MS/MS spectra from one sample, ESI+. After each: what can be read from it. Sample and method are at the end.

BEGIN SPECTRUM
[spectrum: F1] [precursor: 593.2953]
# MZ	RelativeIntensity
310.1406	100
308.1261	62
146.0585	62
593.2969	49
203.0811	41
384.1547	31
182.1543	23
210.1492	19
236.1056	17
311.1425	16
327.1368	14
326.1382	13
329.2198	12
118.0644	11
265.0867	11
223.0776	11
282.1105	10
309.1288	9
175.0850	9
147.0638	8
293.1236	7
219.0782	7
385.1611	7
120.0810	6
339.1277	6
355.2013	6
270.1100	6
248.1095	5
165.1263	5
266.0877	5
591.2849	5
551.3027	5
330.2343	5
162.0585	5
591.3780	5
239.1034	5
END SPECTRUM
Ion formula probably C32H41N4O7+. A better scan would help confirm this. Confidence 0.85. Retention 302 s.
Peaks:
  m/z 118.0644 C8H8N+
  m/z 120.0810 C8H10N+
  m/z 146.0585 C7H6N4+•
  m/z 165.1263 C11H17O+
  m/z 182.1543 C11H20NO+
  m/z 203.0811 C11H11N2O2+
  m/z 210.1492 C12H20NO2+
  m/z 236.1056 C16H14NO+
  m/z 282.1105 C15H14N4O2+•
  m/z 293.1236 C13H17N4O4+
  m/z 326.1382 C19H20NO4+
  m/z 327.1368 C23H19O2+
  m/z 339.1277 C14H19N4O6+
  m/z 355.2013 C21H27N2O3+
  m/z 384.1547 C20H22N3O5+
  m/z 593.2969 precursor

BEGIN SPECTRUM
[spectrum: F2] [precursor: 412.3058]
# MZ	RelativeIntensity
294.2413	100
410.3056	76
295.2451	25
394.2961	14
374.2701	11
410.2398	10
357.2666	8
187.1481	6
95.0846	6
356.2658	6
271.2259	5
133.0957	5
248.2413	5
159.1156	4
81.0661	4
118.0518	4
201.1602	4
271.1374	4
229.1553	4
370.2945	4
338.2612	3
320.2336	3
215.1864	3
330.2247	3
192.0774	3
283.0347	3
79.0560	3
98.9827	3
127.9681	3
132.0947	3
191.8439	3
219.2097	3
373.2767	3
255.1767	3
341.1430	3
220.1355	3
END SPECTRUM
Ion formula probably C23H42NO5+. Confidence 0.86. Retention 302 s.
Structure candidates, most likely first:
  Gemeprost, CCCCC(C)(C)C(O)C=CC1C(O)CC(=O)C1CCCCC=CC(=O)OC as [M+NH4]+ (0.11)
  CC(C)(C)OC(=O)N1C(CC2CCCCC2)C(CCCCCC(=O)O)OC1(C)C as [M+H]+ (0.03)
  something else (0.86)
Peaks:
  m/z 95.0846 C7H11+
  m/z 159.1156 C12H15+
  m/z 187.1481 C14H19+
  m/z 271.2259 C16H31O3+
  m/z 294.2413 C18H32NO2+
  m/z 394.2961 C23H40NO4+ (loss of H2O)

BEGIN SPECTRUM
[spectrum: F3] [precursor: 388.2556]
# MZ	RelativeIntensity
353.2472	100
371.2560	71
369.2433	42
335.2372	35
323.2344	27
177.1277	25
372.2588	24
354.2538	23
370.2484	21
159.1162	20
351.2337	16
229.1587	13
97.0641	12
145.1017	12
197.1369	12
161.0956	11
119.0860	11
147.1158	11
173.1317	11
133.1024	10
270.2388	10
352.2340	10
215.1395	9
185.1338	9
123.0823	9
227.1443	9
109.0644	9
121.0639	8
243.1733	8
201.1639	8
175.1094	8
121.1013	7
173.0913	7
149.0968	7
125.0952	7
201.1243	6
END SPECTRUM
Low-mass fragments fit 173.1317 C13H17+, 173.0913 C7H13N2O3+, 159.1162 C12H15+, 147.1158 C11H15+, 121.1013 C9H13+, 119.0860 C9H11+, 109.0644 C7H9O+. Retention 303 s.

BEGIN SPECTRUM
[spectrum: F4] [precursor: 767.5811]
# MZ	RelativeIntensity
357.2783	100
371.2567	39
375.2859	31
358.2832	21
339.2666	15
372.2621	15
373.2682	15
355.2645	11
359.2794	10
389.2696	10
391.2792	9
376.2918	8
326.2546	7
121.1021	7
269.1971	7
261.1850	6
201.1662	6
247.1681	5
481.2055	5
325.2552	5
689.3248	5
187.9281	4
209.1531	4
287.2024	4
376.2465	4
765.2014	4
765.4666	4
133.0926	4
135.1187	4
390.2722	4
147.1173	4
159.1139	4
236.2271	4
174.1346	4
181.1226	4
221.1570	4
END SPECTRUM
Likely formula C48H78O7 ([M+H]+, ion C48H79O7+). Class: Steroids and steroid derivatives. Confidence 0.80. Retention 306 s.
Structure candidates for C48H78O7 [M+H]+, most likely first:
  CC(CCC(=O)OC1CCC2(C)C(C1)CC(O)C1C2CCC2(C)C(C(C)CCC(=O)O)CCC12)C1CCC2C3C(O)CC4CC(O)CCC4(C)C3CCC12C (0.20)
  CC(CCC(=O)OC1CCC2(C)C(CCC3C2CC(O)C2(C)C(C(C)CCC(=O)O)CCC32)C1)C1CCC2C3CCC4CC(O)CCC4(C)C3CC(O)C12C (0.03)
  CC(CCC(=O)O)C1CCC2C3C(O)CC4CC(OC(=O)CCC(C)C5CCC6C7CCC8CC(O)CCC8(C)C7CC(O)C56C)CCC4(C)C3CCC12C (0.03)
  something else (0.74)
Peaks:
  m/z 147.1173 C11H15+
  m/z 209.1531 C13H21O2+
  m/z 247.1681 C16H23O2+
  m/z 261.1850 C17H25O2+
  m/z 339.2666 C24H35O+
  m/z 357.2783 C24H37O2+
  m/z 359.2794 C20H39O5+
  m/z 371.2567 C24H35O3+
  m/z 389.2696 C24H37O4+

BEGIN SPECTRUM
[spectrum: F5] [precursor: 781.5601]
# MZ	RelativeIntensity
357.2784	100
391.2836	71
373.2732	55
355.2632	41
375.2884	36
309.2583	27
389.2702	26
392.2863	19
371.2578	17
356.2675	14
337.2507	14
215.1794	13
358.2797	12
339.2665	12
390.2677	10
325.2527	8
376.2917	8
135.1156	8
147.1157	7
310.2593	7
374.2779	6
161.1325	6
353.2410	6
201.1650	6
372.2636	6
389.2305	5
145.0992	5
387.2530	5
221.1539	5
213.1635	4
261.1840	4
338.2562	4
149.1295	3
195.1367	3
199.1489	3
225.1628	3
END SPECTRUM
The ion is C48H77O8+. A better scan would help confirm this. Confidence 0.93. Retention 307 s.
Peaks:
  m/z 135.1156 C10H15+
  m/z 147.1157 C11H15+
  m/z 161.1325 C12H17+
  m/z 213.1635 C16H21+
  m/z 215.1794 C16H23+
  m/z 221.1539 C14H21O2+
  m/z 309.2583 C23H33+
  m/z 325.2527 C23H33O+
  m/z 337.2507 C24H33O+
  m/z 339.2665 C24H35O+
  m/z 355.2632 C24H35O2+
  m/z 357.2784 C24H37O2+
  m/z 371.2578 C24H35O3+
  m/z 373.2732 C24H37O3+
  m/z 375.2884 C24H39O3+
  m/z 387.2530 C24H35O4+
  m/z 389.2305 C23H33O5+
  m/z 391.2836 C24H39O4+

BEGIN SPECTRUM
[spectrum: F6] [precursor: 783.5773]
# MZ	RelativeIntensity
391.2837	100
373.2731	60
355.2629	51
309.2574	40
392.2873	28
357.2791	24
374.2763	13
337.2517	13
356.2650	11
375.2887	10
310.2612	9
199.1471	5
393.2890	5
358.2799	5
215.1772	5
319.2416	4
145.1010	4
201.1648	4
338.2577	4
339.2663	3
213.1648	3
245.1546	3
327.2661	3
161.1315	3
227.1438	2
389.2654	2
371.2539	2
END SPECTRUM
Tentatively CC(CCC(=O)O)C1CCC2C3C(O)CC4CC(OC(=O)CCC(C)C5CCC6C7C(O)CC8CC(O)CCC8(C)C7CC(O)C56C)CCC4(C)C3CCC12C or a related isomer (C48H78O8, [M+H]+). A better scan would help confirm this. Confidence 0.51. Retention 307 s.
Structure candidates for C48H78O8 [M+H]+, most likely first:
  CC(CCC(=O)O)C1CCC2C3C(O)CC4CC(OC(=O)CCC(C)C5CCC6C7C(O)CC8CC(O)CCC8(C)C7CC(O)C56C)CCC4(C)C3CCC12C (0.27)
  CC(CCC(=O)OC1CCC2(C)C(C1)CC(O)C1C2CC(O)C2(C)C(C(C)CCC(=O)O)CCC12)C1CCC2C3CCC4CC(O)CCC4(C)C3CC(O)C12C (0.07)
  CC(CCC(=O)OC1CCC2(C)C(C1)CC(O)C1C2CC(O)C2(C)C(C(C)CCC(=O)O)CCC12)C1CCC2C3C(O)CC4CC(O)CCC4(C)C3CCC12C (0.05)
  something else (0.61)
Peaks:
  m/z 145.1010 C11H13+
  m/z 199.1471 C15H19+
  m/z 309.2574 C23H33+
  m/z 319.2416 C24H31+
  m/z 337.2517 C24H33O+
  m/z 355.2629 C24H35O2+
  m/z 357.2791 C24H37O2+
  m/z 373.2731 C24H37O3+
  m/z 375.2887 C24H39O3+
  m/z 391.2837 C24H39O4+

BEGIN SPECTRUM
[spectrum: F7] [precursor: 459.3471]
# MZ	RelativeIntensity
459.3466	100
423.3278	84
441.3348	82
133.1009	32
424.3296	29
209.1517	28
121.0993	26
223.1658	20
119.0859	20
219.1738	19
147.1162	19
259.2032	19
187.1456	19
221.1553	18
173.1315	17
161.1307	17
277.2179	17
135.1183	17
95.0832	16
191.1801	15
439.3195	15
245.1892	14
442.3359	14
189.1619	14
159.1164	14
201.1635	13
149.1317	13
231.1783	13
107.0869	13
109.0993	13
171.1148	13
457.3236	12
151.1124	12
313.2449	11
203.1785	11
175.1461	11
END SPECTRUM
Ion formula probably C29H47O4+. A better scan would help confirm this. Retention 308 s.

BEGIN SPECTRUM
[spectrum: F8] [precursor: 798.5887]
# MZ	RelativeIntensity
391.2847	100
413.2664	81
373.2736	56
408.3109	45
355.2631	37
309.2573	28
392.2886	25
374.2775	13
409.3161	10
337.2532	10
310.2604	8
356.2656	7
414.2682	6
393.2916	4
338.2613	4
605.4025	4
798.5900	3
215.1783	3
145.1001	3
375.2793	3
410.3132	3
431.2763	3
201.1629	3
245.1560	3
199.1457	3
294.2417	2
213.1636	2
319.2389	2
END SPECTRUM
Ion formula probably C48H80NO8+. Another ion of the same compound would help confirm this. Confidence 0.79. Retention 308 s.
Peaks:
  m/z 309.2573 C23H33+
  m/z 337.2532 C24H33O+
  m/z 355.2631 C24H35O2+
  m/z 373.2736 C24H37O3+
  m/z 391.2847 C24H39O4+
  m/z 408.3109 C24H42NO4+
  m/z 413.2664 C26H37O4+
  m/z 798.5900 precursor

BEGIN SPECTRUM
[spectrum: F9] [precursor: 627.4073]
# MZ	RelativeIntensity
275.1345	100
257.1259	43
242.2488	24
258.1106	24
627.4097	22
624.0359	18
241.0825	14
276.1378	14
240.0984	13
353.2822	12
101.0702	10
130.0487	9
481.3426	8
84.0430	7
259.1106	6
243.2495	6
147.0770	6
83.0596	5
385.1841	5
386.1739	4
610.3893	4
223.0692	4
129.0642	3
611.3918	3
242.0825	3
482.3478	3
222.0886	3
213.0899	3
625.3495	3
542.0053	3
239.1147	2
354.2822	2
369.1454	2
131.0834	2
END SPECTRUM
Likely formula C30H54N6O8 ([M+H]+, ion C30H55N6O8+). Class: Polypeptides. Confidence 0.86. Retention 311 s.
Structure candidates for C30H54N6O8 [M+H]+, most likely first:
  CCC(C)CCCCCCCCCCC(=O)NC(CCC(N)=O)C(=O)NC(CCC(N)=O)C(=O)NC(CCC(N)=O)C(=O)O (in silico) (0.06)
  CCCCCCCCCCCCCCC(=O)NC(CCC(N)=O)C(=O)NC(CCC(N)=O)C(=O)NC(CCC(N)=O)C(=O)O (in silico) (0.05)
  CC(C)CCCCCCCCCCCC(=O)NC(CCC(N)=O)C(=O)NC(CCC(N)=O)C(=O)NC(CCC(N)=O)C(=O)O (in silico) (0.04)
  something else (0.85)
Peaks:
  m/z 83.0596 C4H7N2+
  m/z 101.0702 C4H9N2O+
  m/z 130.0487 C5H8NO3+
  m/z 147.0770 C5H11N2O3+
  m/z 258.1106 C13H14N4O2+•
  m/z 259.1106 C19H15O+
  m/z 275.1345 C10H19N4O5+
  m/z 353.2822 C25H37O+
  m/z 385.1841 C19H29O8+
  m/z 627.4097 precursor

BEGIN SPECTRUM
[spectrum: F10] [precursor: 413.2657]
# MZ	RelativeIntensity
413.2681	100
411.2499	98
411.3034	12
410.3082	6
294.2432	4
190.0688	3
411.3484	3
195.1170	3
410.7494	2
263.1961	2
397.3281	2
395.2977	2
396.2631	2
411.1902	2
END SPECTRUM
Ranked ion formulas (unconfirmed): C21H37N2O6+, score 0.11. Retention 311 s.

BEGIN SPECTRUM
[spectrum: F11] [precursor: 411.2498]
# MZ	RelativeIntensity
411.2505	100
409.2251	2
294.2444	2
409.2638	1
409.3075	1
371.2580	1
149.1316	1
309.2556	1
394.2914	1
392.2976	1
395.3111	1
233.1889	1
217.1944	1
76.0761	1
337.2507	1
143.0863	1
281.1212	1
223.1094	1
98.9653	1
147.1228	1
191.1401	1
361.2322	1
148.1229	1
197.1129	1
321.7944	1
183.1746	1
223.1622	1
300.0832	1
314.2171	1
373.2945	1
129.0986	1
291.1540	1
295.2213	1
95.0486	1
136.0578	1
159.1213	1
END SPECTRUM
Ion formula probably C24H36NaO4+. A better scan would help confirm this. Retention 313 s.

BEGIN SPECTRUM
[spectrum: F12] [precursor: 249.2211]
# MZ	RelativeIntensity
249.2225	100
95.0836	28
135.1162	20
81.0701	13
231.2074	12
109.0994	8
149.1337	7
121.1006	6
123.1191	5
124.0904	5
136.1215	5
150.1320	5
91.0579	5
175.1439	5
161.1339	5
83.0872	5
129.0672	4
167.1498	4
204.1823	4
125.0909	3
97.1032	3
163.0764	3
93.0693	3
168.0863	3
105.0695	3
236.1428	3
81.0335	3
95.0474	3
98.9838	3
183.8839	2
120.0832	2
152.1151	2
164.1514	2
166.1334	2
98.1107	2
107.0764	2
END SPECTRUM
Low-mass fragments fit 135.1162 C10H15+, 121.1006 C9H13+, 105.0695 C8H9+, 93.0693 C7H9+, 81.0701 C6H9+, 81.0335 C5H5O+. Retention 316 s.

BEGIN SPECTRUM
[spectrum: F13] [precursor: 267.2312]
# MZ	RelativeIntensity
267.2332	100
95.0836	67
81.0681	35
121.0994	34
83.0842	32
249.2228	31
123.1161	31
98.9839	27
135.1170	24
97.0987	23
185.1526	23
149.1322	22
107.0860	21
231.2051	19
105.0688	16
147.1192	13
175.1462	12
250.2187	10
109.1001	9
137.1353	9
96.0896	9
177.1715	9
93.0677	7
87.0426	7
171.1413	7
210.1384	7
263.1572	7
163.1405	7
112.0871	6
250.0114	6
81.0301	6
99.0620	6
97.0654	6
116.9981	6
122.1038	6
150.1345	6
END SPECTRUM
Low-mass fragments fit 149.1322 C11H17+, 135.1170 C10H15+, 123.1161 C9H15+, 107.0860 C8H11+. Retention 318 s.

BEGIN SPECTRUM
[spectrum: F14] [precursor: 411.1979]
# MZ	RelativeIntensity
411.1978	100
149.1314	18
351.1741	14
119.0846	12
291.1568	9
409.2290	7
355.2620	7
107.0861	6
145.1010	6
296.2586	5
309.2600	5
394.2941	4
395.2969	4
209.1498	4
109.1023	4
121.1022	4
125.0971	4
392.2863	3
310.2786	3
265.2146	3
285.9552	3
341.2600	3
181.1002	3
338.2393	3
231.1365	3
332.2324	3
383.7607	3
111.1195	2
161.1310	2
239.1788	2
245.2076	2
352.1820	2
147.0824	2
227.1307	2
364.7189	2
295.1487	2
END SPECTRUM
Ion formula probably C19H32NaO8+. Retention 318 s.

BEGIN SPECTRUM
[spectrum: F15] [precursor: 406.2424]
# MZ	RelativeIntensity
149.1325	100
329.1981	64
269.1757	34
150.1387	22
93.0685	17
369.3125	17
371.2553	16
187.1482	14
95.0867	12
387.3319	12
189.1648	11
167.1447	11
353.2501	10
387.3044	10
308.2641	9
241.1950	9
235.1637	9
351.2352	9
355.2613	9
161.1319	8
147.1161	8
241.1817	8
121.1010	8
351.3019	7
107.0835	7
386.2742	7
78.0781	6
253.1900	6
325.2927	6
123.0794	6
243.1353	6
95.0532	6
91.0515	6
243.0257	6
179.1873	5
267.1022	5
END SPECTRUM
Ion formula probably C19H36NO8+. Retention 319 s.

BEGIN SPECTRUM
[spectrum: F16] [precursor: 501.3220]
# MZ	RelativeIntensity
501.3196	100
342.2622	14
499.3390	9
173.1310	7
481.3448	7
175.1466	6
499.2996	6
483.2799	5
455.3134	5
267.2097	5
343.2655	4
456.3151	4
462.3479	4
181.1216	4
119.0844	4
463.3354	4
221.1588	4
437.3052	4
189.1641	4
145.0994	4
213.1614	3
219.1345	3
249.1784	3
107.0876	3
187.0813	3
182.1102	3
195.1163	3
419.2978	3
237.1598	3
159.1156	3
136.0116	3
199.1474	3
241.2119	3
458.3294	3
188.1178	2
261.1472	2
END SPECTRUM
Ion formula probably C30H45O6+. A better scan would help confirm this. Retention 320 s.

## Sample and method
Organism or sample type: Homo sapiens
Acquired on: maXis impact HD
Sample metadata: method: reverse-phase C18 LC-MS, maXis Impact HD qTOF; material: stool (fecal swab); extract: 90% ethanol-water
Project: American Gut Phase 1 - Metabolomics
Tags: human, stool, fecal, metabolome
